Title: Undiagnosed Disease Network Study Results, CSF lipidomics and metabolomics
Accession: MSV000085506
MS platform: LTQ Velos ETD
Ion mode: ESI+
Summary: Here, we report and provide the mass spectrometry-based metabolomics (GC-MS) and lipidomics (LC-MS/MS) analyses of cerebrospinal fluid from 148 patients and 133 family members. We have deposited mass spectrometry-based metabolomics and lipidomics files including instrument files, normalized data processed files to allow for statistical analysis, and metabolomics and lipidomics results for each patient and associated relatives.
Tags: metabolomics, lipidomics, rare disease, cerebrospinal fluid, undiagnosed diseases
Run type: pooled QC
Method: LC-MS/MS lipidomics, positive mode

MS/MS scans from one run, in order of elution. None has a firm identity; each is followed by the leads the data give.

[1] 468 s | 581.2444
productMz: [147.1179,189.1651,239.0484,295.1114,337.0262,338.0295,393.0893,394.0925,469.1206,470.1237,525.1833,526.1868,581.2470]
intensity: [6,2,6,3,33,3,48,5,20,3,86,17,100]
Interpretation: Mass differences fit C4H8 to 525.1833. Small ions: 147.1179 C11H15+. Formula candidates: C30H37N4O6S+, score 0.09.

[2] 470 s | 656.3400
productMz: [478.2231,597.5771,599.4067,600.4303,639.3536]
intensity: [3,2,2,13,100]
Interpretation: Tentative composition C33H54NO8P2+. The selected precursor is its M+2 isotope peak.

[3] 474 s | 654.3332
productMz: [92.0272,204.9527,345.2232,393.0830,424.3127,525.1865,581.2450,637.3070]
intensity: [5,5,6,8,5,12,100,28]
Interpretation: Mass differences fit NH3 to 637.3070. Tentative composition C33H54NO8P2+. (p = 0.58).
Possible structures for C33H50O8P2 [M+NH4]+ (probability): CC(C)(C)c1ccc(OP2(=O)OCC3(CO2)COP(=O)(Oc2ccc(C(C)(C)C)cc2C(C)(C)C)OC3)c(C(C)(C)C)c1 (0.33); not listed (0.67)

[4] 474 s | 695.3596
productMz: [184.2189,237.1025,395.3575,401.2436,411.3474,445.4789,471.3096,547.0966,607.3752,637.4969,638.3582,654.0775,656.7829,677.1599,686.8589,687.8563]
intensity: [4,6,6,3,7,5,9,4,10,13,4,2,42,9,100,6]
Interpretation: Tentative composition C35H57N2O8P2+. This ion alone may not settle the call. Much of the strong signal is not assigned to this ion.

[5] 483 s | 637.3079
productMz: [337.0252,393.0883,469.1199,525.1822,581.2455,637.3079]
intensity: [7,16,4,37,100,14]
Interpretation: Mass differences fit C4H8 to 581.2455. Tentative composition C33H51O8P2+. This ion alone may not settle the call. (p = 0.75)

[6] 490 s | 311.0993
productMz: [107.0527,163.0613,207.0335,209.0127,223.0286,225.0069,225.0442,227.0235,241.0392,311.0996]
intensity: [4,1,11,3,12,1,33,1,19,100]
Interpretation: Reads as siloxane background ion. (p = 0.95)

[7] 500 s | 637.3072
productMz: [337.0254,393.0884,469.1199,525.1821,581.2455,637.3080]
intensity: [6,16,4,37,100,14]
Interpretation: Mass differences fit C4H8 to 581.2455. Formula candidates: C27H50NaO15+, score 0.26.

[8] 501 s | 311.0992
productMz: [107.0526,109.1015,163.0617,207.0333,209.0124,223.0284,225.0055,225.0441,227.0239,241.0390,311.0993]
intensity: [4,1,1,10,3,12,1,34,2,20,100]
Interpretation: Reads as siloxane background ion. (p = 0.95)
